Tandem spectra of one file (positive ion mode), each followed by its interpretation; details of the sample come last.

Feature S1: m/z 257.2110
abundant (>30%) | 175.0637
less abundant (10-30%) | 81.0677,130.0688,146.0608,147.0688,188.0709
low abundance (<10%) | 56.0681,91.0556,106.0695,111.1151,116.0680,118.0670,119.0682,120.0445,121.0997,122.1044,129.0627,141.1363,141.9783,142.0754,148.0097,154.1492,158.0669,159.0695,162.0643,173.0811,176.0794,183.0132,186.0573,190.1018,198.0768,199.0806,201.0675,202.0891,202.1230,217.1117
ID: Ion formula probably C15H29O3+. Much of the strong signal is not assigned to this ion. tR 393 s.

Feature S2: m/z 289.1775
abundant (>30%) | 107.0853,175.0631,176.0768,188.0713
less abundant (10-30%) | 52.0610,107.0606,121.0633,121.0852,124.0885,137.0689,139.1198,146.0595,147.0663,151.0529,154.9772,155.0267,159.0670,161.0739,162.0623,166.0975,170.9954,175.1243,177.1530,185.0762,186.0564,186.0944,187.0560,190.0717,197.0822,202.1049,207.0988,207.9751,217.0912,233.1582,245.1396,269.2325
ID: Small ions: 121.0852 C5H13O3+, 107.0853 C8H11+. Formula: undetermined. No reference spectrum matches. tR 455 s.

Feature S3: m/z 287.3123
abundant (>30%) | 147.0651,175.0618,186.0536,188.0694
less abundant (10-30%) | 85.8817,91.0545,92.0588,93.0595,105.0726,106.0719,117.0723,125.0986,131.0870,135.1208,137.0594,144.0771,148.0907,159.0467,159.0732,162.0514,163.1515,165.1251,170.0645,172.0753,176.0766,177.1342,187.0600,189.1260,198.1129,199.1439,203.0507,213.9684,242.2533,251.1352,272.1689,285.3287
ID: Neutral losses: C2H7N to 242.2533. Formula: undetermined. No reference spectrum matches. tR 515 s.

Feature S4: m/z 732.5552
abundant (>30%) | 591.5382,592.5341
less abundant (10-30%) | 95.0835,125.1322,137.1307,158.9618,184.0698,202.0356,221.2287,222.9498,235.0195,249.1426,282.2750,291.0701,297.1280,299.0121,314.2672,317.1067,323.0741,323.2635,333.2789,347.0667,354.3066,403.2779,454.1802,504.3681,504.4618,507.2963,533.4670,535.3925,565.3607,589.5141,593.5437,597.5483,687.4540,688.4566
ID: Ion formula probably C40H79NO8P+. tR 705 s.

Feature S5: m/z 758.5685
abundant (>30%) | 184.0737 [C5H15NO4P+],617.5461 [C40H73O4+]
less abundant (10-30%) | 81.0730,83.0863 [C6H11+],86.0973 [C5H12N+],89.0606,115.9694,133.0836,164.0057,220.1740,276.1612 [C16H22NO3+],283.1918 [C16H27O4+],321.2039 [C19H29O4+],375.2948,427.1763,543.4472,571.3539,591.5269,613.4972,615.5111 [C36H72O5P+],615.6112,618.5501,619.5519,755.4383,757.0345
low abundance (<10%) | 117.0938,185.0730,329.2191,334.1787,340.2343,343.1259,425.3870,593.3222,603.5531,712.5008,755.5248
ID: Ion formula probably C42H81NO8P+. Likely class: Glycerophospholipids. tR 630 s.

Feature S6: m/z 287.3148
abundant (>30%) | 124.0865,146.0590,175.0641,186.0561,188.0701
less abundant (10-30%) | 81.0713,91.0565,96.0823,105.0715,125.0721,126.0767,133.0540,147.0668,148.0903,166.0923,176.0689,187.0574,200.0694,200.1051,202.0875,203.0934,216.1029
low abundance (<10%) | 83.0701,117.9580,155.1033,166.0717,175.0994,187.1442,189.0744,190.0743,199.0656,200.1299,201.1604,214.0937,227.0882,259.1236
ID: Formula: undetermined. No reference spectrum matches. tR 766 s.

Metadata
Sample origin: Pseudomonas aeruginosa
MS platform: maXis
Treatment: no bicarbonate (control)
Strain: PAO1
Dataset: Bicarbonate and Pseudomonas 3D
